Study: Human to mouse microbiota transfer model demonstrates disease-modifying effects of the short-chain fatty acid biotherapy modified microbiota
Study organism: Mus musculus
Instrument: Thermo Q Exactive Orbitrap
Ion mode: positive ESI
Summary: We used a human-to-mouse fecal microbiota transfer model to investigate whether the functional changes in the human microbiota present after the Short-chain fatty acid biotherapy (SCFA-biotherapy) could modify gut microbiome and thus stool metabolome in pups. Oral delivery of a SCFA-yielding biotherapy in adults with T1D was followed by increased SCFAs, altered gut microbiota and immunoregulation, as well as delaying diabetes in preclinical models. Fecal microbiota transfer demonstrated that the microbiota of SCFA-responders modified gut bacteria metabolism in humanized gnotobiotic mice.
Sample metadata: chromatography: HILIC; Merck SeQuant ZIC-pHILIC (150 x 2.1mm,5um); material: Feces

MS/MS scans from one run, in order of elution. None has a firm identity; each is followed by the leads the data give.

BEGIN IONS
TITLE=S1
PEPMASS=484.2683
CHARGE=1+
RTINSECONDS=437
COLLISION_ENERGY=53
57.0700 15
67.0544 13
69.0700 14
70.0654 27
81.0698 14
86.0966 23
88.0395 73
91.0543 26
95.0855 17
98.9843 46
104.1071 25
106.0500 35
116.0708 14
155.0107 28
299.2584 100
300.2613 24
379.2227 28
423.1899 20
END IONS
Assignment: Likely the lipid LPS 15:0 (C21H42NO9P, [M+H]+).

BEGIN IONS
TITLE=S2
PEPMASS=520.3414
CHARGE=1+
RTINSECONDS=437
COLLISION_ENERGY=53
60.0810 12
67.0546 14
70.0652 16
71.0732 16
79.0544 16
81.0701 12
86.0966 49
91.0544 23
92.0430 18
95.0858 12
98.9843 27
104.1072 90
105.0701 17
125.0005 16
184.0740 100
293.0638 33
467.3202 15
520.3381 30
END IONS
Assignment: Fragments: 184.0740 C5H15NO4P+, 104.1072 C5H14NO+, 98.9843 H4O4P+, 86.0966 C5H12N+. Ion formula probably C26H51NO7P+. The spectrum may be mixed.

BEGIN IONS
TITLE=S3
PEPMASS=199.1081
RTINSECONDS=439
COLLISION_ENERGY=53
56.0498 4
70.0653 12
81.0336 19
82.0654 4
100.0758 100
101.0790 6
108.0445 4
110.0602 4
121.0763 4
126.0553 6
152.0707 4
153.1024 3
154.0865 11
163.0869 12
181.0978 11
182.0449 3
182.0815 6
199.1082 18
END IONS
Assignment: Main product ions: 100.0758 C5H10NO+, 81.0336 C5H5O+, 70.0653 C4H8N+. Likely formula C9H14N2O3 ([M+H]+, ion C9H15N2O3+). The spectrum may be mixed.

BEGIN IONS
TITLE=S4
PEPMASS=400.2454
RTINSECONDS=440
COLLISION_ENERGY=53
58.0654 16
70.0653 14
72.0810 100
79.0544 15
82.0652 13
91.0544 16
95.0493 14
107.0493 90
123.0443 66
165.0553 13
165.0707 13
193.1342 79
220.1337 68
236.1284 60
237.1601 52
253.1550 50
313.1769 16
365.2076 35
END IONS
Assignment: Neutral losses: H2O + NH3 to 365.2076. Low-mass fragments fit 123.0443 C7H7O2+, 107.0493 C7H7O+, 95.0493 C6H7O+, 91.0544 C7H7+, 79.0544 C6H7+, 72.0810 C4H10N+, 70.0653 C4H8N+, 58.0654 C3H8N+. Often a marker: 91.0544 (benzyl or tropylium); isomers are possible. Candidate ion formulas, none certain: C19H34N3O6+ 0.44. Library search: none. The spectrum may be mixed.

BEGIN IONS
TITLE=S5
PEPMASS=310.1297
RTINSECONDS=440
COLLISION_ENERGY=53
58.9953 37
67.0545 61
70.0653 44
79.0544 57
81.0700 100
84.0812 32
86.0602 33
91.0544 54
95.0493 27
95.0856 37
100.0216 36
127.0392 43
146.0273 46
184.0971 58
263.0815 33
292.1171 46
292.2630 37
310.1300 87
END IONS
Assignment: Candidate ion formulas, none certain: C15H20NO6+ 0.61. If right, neutral C15H19NO6, [M+H]+. If C15H20NO6+: assigned ions: 81.0700 C6H9+, 67.0545 C5H7+. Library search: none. The spectrum may be mixed.

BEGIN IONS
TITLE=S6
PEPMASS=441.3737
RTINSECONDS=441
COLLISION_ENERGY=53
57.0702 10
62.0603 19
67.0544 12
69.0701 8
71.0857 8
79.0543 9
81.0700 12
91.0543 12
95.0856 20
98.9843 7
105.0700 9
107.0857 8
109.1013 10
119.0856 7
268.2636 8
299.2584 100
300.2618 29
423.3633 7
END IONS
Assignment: Ion formula probably C30H49O2+. Some main peaks are unassigned, so the spectrum may be mixed. The spectrum may be mixed.

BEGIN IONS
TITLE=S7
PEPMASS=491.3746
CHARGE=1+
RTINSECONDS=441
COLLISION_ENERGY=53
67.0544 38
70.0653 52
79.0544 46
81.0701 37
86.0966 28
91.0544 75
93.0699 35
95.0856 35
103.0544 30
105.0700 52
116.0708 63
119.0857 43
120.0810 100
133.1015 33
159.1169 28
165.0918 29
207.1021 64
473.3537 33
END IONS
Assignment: Low-mass fragments fit 120.0810 C8H10N+, 119.0857 C9H11+, 116.0708 C5H10NO2+, 105.0700 C8H9+, 91.0544 C7H7+, 79.0544 C6H7+, 70.0653 C4H8N+, 67.0544 C5H7+. Often a marker: 120.0810 (phenylalanine immonium), 91.0544 (benzyl or tropylium), 70.0653 (proline immonium); isomers are possible. No confident formula. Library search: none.

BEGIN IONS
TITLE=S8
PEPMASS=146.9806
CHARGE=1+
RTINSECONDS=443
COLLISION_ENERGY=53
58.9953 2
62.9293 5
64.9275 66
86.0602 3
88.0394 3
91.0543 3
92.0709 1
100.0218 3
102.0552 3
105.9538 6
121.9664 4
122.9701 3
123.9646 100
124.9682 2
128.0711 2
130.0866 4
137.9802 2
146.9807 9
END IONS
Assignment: Reads as inorganic or metal-containing ion.

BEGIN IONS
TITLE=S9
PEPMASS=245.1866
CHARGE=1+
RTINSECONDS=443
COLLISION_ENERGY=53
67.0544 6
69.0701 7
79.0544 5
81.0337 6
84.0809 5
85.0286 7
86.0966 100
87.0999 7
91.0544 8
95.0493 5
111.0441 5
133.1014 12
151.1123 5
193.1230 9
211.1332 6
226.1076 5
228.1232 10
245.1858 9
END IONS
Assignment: Peaks explained: 133.1014 C10H13+, 91.0544 C7H7+, 86.0966 C5H12N+. Likely formula C12H24N2O3 ([M+H]+, ion C12H25N2O3+).

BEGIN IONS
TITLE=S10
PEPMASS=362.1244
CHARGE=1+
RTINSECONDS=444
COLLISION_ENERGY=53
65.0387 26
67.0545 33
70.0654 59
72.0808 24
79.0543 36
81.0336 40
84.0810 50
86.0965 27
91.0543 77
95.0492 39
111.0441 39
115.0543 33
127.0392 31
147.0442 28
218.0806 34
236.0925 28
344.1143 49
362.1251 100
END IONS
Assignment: Neutral losses: H2O to 344.1143. Low-mass fragments fit 111.0441 C6H7O2+, 95.0492 C6H7O+, 91.0543 C7H7+, 84.0810 C5H10N+, 81.0336 C5H5O+, 79.0543 C6H7+, 70.0654 C4H8N+, 67.0545 C5H7+. Often a marker: 91.0543 (benzyl or tropylium), 84.0810 (lysine or pipecolate immonium), 70.0654 (proline immonium); isomers are possible. No confident formula. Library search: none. The spectrum may be mixed.

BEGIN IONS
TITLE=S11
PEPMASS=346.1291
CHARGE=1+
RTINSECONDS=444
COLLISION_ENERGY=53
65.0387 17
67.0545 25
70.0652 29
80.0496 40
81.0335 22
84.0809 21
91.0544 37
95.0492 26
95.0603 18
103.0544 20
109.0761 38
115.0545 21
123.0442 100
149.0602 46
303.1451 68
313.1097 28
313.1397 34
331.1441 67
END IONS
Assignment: Ion formula probably C18H20NO6+. The spectrum may be mixed.

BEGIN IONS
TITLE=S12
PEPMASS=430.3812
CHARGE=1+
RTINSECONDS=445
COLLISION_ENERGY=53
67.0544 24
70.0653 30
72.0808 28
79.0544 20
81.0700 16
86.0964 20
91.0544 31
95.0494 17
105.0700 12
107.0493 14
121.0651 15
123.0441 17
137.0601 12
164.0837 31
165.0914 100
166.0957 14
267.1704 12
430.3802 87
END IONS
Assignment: Low-mass fragments fit 165.0914 C10H13O2+, 95.0494 C6H7O+, 91.0544 C7H7+, 86.0964 C5H12N+, 79.0544 C6H7+, 72.0808 C4H10N+, 70.0653 C4H8N+, 67.0544 C5H7+. Often a marker: 91.0544 (benzyl or tropylium), 86.0964 (leucine or isoleucine immonium), 70.0653 (proline immonium); isomers are possible. Candidate ion formulas, none certain: C25H53NO2P+ 0.27. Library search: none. The spectrum may be mixed.

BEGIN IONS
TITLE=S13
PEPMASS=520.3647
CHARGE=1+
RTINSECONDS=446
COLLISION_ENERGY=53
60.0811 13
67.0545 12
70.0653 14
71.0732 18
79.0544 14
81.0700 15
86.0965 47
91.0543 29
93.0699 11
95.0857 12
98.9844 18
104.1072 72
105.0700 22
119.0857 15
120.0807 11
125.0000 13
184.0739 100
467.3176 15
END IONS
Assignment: Low-mass fragments fit 119.0857 C9H11+, 105.0700 C8H9+, 104.1072 C5H14NO+, 91.0543 C7H7+, 86.0965 C5H12N+, 81.0700 C6H9+, 79.0544 C6H7+, 70.0653 C4H8N+. Often a marker: 104.1072 (choline), 91.0543 (benzyl or tropylium); isomers are possible. Candidate ion formulas, none certain: C30H50NO6+ 0.82. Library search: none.

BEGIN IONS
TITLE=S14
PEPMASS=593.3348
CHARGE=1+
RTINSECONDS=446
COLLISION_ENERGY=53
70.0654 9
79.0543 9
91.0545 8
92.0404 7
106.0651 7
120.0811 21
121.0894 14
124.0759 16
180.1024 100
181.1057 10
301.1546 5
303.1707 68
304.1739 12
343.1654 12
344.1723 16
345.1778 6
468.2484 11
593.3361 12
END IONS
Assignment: Main product ions: 343.1654 C19H23N2O4+, 303.1707 C17H23N2O3+, 180.1024 C10H14NO2+, 124.0759 C7H10NO+, 120.0811 C8H10N+, 70.0654 C4H8N+. [M+H]+ of C33H44N4O6; a weak lead is Urobilinogen, CCC1=C(C)C(Cc2[nH]c(Cc3[nH]c(CC4NC(=O)C(C)=C4CC)c(C)c3CCC(=O)O)c(CCC(=O)O)c2C)NC1=O or something close to it.
Possible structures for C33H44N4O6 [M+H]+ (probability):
- Urobilinogen, CCC1=C(C)C(Cc2[nH]c(Cc3[nH]c(CC4NC(=O)C(C)=C4CC)c(C)c3CCC(=O)O)c(CCC(=O)O)c2C)NC1=O, p=0.39
- CCC1=C(C)C(Cc2[nH]c(Cc3[nH]c(CC4NC(=O)C(CC)=C4C)c(C)c3CCC(=O)O)c(CCC(=O)O)c2C)NC1=O, p=0.06
- not listed, p=0.55

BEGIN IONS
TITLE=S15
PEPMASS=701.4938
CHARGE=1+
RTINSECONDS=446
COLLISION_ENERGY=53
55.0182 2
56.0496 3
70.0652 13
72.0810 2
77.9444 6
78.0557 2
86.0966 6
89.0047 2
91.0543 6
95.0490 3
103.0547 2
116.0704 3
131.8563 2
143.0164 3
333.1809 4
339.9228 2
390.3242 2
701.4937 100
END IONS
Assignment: Low-mass fragments fit 116.0704 C5H10NO2+, 103.0547 C8H7+, 95.0490 C6H7O+, 91.0543 C7H7+, 86.0966 C5H12N+, 72.0810 C4H10N+, 70.0652 C4H8N+, 56.0496 C3H6N+. Often a marker: 91.0543 (benzyl or tropylium), 86.0966 (leucine or isoleucine immonium), 70.0652 (proline immonium); isomers are possible. No confident formula. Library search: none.

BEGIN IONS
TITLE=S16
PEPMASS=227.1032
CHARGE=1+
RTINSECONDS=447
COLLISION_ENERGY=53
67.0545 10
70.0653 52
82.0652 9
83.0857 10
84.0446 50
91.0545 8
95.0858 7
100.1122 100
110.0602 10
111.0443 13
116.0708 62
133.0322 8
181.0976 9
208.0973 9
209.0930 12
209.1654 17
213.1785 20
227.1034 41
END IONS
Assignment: Likely formula C10H14N2O4 ([M+H]+, ion C10H15N2O4+). The spectrum may be mixed.

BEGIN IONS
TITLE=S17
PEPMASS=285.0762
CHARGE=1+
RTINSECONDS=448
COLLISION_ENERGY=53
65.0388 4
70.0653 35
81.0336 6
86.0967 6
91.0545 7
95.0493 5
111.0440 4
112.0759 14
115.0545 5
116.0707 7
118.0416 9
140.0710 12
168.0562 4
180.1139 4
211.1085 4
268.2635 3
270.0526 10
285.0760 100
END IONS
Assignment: Low-mass fragments fit 140.0710 C7H10NO2+, 116.0707 C5H10NO2+, 115.0545 C9H7+, 112.0759 C6H10NO+, 91.0545 C7H7+, 86.0967 C5H12N+, 81.0336 C5H5O+, 70.0653 C4H8N+. Often a marker: 91.0545 (benzyl or tropylium), 86.0967 (leucine or isoleucine immonium), 70.0653 (proline immonium); isomers are possible. No confident formula. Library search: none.

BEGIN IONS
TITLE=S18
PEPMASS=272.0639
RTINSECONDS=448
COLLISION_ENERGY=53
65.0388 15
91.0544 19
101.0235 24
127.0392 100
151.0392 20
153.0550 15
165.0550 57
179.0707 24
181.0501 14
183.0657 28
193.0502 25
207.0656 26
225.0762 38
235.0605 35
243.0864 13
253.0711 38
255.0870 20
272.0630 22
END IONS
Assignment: Low-mass fragments fit 153.0550 C8H9O3+, 127.0392 C6H7O3+, 101.0235 C4H5O3+, 91.0544 C7H7+, 65.0388 C5H5+. Often a marker: 91.0544 (benzyl or tropylium); isomers are possible. No confident formula. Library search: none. The spectrum may be mixed.

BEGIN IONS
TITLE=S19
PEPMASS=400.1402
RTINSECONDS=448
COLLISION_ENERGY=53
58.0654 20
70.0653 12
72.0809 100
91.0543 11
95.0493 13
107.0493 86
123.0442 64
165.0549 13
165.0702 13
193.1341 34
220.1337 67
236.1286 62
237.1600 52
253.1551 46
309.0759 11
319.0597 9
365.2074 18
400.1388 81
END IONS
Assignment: Neutral losses: C3H9NO2 to 309.0759. Low-mass fragments fit 123.0442 C7H7O2+, 107.0493 C7H7O+, 95.0493 C6H7O+, 91.0543 C7H7+, 72.0809 C4H10N+, 70.0653 C4H8N+, 58.0654 C3H8N+. No confident formula. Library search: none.

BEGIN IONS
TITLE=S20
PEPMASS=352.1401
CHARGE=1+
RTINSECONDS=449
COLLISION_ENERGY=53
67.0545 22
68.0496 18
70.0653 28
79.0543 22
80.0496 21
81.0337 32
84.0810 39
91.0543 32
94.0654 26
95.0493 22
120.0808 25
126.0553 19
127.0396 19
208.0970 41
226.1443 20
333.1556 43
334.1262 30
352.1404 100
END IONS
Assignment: Ion formula probably C17H22NO7+. This spectrum alone may not be enough to confirm it. The spectrum may be mixed.

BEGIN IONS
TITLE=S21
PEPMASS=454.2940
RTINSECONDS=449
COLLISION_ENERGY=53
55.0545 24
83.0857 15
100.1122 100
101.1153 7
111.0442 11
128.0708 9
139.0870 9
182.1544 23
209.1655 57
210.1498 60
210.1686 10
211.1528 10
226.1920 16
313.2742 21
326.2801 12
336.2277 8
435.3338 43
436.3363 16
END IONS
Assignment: Low-mass fragments fit 139.0870 C7H11N2O+, 128.0708 C6H10NO2+, 111.0442 C6H7O2+, 100.1122 C6H14N+, 83.0857 C6H11+, 55.0545 C4H7+. No confident formula. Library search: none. The spectrum may be mixed.

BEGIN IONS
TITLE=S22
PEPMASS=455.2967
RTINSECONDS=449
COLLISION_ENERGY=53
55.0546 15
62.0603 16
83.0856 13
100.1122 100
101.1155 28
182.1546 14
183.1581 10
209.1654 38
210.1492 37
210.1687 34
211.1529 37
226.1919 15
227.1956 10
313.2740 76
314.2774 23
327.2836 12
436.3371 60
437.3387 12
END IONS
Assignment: Low-mass fragments fit 100.1122 C6H14N+, 83.0856 C6H11+, 62.0603 C2H8NO+, 55.0546 C4H7+. No confident formula. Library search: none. The spectrum may be mixed.

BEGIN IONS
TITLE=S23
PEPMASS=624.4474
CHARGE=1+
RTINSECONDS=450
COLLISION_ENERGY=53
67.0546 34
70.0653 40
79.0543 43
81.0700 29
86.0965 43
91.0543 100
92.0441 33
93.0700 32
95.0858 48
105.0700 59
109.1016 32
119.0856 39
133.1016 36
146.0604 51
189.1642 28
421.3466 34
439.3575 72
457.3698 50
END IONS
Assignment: Ion formula probably C35H62NO8+.

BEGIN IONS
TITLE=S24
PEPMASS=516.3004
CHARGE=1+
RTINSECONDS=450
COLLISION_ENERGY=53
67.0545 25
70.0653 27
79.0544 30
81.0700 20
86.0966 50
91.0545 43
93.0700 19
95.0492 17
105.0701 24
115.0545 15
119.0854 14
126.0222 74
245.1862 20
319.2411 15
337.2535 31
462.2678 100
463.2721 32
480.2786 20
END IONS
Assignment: Neutral losses: 2 H2O to 480.2786, 3 H2O to 462.2678. [M+H]+ of C26H45NO7S; a weak lead is taurohyocholic acid, CC(CCC(=O)NCCS(=O)(=O)O)C1CCC2C3C(O)C(O)C4CC(O)CCC4(C)C3CCC12C or something close to it.
Possible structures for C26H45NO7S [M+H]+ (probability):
- CC(CCC(=O)NCCS(=O)(=O)O)C1CCC2C3(O)CCC4CC(O)CCC4(C)C3CC(O)C12C, p=0.08
- taurohyocholic acid, CC(CCC(=O)NCCS(=O)(=O)O)C1CCC2C3C(O)C(O)C4CC(O)CCC4(C)C3CCC12C, p=0.03
- not listed, p=0.89

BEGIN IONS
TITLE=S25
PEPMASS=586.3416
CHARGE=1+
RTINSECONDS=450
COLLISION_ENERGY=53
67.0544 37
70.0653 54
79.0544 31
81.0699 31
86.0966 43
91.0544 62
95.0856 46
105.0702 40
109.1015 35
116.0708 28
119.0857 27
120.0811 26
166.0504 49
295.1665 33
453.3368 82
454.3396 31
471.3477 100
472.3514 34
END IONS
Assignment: Low-mass fragments fit 109.1015 C8H13+, 105.0702 C8H9+, 95.0856 C7H11+, 91.0544 C7H7+, 86.0966 C5H12N+, 81.0699 C6H9+, 70.0653 C4H8N+, 67.0544 C5H7+. Often a marker: 91.0544 (benzyl or tropylium), 70.0653 (proline immonium); isomers are possible. No confident formula. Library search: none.
